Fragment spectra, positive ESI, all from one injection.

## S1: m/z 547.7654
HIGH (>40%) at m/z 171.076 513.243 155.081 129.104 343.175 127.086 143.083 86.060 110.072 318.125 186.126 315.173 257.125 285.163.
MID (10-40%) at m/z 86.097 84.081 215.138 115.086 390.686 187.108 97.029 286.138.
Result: Fragments with one fitting formula: 171.076 C7H11N2O3+, 115.086 C5H11N2O+, 97.029 C5H5O2+, 86.097 C5H12N+, 86.060 C4H8NO+, 84.081 C5H10N+. Possible markers: 86.097 (leucine or isoleucine immonium), 84.081 (lysine or pipecolate immonium). No confident formula. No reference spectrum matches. Retention time: 134 s.

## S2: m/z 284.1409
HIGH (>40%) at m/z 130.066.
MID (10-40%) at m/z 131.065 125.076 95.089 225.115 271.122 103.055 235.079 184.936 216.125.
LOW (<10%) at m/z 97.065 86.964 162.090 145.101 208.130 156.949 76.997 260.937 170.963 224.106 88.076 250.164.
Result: Ion formula probably C16H18N3O2+. Retention time: 164 s.

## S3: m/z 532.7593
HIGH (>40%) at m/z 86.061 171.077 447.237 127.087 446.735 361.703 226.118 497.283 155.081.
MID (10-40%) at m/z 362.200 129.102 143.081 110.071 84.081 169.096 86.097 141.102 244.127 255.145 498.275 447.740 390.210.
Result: Fragments with one fitting formula: 143.081 C6H11N2O2+, 141.102 C7H13N2O+, 129.102 C6H13N2O+, 110.071 C5H8N3+, 86.097 C5H12N+, 86.061 C4H8NO+, 84.081 C5H10N+. Possible markers: 110.071 (histidine immonium), 86.097 (leucine or isoleucine immonium), 84.081 (lysine or pipecolate immonium). No confident formula. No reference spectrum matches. Retention time: 134 s.

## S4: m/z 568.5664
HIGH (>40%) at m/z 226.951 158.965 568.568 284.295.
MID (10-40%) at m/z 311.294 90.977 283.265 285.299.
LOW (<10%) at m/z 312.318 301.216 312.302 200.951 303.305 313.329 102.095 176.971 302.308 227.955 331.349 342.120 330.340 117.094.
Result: Ion formula probably C36H74NO3+. Another ion of the same compound would help confirm this. Some main peaks are unassigned, so the spectrum may be mixed. Retention time: 422 s.

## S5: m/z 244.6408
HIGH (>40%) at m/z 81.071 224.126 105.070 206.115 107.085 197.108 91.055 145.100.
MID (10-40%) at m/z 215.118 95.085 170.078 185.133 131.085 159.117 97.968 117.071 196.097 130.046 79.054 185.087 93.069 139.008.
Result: No confident formula. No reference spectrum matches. Retention time: 294 s.

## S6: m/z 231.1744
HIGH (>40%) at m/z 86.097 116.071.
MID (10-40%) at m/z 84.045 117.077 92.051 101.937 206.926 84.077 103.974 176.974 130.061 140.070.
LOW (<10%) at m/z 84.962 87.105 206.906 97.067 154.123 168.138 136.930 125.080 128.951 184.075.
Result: No confident formula. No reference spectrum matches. Retention time: 109 s.

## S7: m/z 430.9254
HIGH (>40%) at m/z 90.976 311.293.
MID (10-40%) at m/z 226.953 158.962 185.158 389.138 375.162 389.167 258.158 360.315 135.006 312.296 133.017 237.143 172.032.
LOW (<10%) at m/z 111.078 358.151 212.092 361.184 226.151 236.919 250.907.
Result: Likely inorganic or metal-containing ion. This scan alone may not settle the call. Retention time: 381 s.

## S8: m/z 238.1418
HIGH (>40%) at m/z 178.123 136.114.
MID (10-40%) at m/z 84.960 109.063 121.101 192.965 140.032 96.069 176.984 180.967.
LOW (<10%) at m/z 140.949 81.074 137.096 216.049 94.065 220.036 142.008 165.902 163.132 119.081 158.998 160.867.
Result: Fragments with one fitting formula: 163.132 C8H19O3+, 121.101 C9H13+. No confident formula. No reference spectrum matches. Retention time: 265 s.

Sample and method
MS platform: maXis
Extract: methanol
Method: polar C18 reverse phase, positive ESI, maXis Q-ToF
Medium: fecal culture medium with bile salts
Run type: medium control
Time: 72 h anaerobic incubation
Strain: Propionibacterium acnes HL045PA1
Study: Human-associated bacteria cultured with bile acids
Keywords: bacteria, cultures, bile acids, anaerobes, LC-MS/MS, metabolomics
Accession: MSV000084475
